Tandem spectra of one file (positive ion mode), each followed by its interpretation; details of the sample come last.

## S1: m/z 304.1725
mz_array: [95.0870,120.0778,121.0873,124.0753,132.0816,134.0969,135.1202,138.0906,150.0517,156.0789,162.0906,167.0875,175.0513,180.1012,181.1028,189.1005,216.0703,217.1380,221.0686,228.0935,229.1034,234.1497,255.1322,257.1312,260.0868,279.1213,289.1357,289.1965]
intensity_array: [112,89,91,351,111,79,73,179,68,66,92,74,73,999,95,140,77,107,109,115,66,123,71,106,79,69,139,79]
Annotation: Fragments with one fitting formula: 134.0969 C9H12N+. Retention 4.4 min.

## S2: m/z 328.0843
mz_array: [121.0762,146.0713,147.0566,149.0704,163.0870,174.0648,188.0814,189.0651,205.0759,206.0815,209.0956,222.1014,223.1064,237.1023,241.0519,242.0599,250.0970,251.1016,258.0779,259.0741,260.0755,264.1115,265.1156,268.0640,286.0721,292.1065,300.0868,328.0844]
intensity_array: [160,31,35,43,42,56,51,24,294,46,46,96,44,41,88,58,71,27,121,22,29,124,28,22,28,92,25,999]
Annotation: Ion C17H15ClN3O2+, likely [M+H]+ of C17H14ClN3O2; structure open. Retention 4.2 min.
Structure candidates for C17H14ClN3O2 [M+H]+, most likely first: 0.39 7-Acetaminoclonazepam, CC(=O)Nc1ccc2c(c1)C(c1ccccc1Cl)=NCC(=O)N2; 0.07 CC(=O)Nc1ccc2[nH]c(=O)c(N)c(-c3ccccc3Cl)c2c1 (in silico); 0.54 something else
Peak formulas, by exact mass: m/z 121.0762 C7H9N2+; m/z 146.0713 C8H8N3+; m/z 149.0704 C8H9N2O+; m/z 163.0870 C9H11N2O+; m/z 174.0648 C9H8N3O+; m/z 188.0814 C10H10N3O+; m/z 189.0651 C10H9N2O2+; m/z 209.0956 C15H13O+; m/z 222.1014 C14H12N3+; m/z 237.1023 C15H13N2O+ (loss of C2H2ClNO); m/z 241.0519 C14H10ClN2+ (loss of C3H5NO2); m/z 242.0599 C14H11ClN2+•; m/z 250.0970 C15H12N3O+ (loss of C2H3ClO); m/z 258.0779 C14H13ClN3+ (loss of C3H2O2); m/z 264.1115 C16H14N3O+ (loss of CHClO); m/z 286.0721 C15H13ClN3O+ (loss of C2H2O); m/z 292.1065 C17H14N3O2+ (loss of HCl); m/z 300.0868 C16H15ClN3O+ (loss of CO); m/z 328.0844 C17H15ClN3O2+ precursor

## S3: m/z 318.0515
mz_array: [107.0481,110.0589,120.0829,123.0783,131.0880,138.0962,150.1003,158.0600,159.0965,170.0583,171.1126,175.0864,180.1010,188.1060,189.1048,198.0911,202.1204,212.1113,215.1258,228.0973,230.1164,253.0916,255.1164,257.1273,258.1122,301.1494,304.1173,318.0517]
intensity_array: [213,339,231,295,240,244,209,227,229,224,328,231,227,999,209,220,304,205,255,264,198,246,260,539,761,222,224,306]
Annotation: Ion formula C12H13N3NaO4S+; adduct and structure open. Another ion of the same compound would help confirm this. Some main peaks are unassigned, so the spectrum may be mixed. Retention 4.5 min.

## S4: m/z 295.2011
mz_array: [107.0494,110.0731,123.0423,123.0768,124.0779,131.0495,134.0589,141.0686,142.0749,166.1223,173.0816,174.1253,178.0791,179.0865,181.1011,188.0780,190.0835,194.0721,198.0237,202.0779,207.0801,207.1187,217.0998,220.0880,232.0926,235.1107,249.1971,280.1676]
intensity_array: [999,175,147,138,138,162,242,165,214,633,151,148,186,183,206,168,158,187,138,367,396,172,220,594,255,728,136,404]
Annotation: Ion C16H27N2O3+, likely [M+H]+ of C16H26N2O3; structure open. Some main peaks are unassigned, so the spectrum may be mixed. Retention 4.4 min.

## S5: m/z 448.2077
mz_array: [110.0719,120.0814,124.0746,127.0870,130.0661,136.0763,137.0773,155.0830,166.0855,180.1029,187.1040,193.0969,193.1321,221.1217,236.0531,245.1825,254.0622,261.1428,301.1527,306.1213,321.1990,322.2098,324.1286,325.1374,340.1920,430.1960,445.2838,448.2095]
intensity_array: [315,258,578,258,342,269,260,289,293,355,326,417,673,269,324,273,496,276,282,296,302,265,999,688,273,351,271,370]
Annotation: Neutral losses: H2O to 430.1960. Fragments with one fitting formula: 136.0763 C8H10NO+, 127.0870 C6H11N2O+, 120.0814 C8H10N+. Retention 4.2 min.

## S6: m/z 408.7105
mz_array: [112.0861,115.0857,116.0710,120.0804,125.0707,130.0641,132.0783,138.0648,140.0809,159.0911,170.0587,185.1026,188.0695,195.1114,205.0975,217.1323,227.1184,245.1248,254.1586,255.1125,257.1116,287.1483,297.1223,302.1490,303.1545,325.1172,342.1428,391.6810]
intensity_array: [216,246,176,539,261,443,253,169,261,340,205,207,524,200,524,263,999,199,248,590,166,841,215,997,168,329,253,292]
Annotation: Fragments with one fitting formula: 159.0911 C10H11N2+, 140.0809 C6H10N3O+, 130.0641 C9H8N+, 120.0804 C8H10N+, 116.0710 C5H10NO2+, 115.0857 C5H11N2O+, 112.0861 C5H10N3+. Retention 4.2 min.

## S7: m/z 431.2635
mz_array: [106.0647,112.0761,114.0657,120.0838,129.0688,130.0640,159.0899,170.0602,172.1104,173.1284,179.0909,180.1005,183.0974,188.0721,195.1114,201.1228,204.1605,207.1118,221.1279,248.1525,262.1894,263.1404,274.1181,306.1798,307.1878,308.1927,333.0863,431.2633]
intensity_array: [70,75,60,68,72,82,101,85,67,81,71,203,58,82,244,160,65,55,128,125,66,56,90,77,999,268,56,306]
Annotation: Fragments with one fitting formula: 129.0688 C10H9+, 112.0761 C6H10NO+, 106.0647 C7H8N+. Retention 4.3 min.

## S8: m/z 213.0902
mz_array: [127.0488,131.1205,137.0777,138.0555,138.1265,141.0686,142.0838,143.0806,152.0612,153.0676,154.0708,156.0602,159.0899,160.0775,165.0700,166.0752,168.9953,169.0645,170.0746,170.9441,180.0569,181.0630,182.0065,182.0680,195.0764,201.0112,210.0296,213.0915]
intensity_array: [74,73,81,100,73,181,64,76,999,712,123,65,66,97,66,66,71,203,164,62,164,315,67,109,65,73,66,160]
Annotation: Neutral losses: CH4O to 181.0630, C2H4O2 to 153.0676. Retention 4.3 min.

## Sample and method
Listed for the study as a whole: Homo sapiens, Rattus norvegicus
MS platform: maXis
Preparation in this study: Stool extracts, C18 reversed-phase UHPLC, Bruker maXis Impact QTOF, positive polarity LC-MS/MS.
Material: stool
Method: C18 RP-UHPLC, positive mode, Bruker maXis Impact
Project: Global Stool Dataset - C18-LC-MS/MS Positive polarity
Keywords: Stool
Accession: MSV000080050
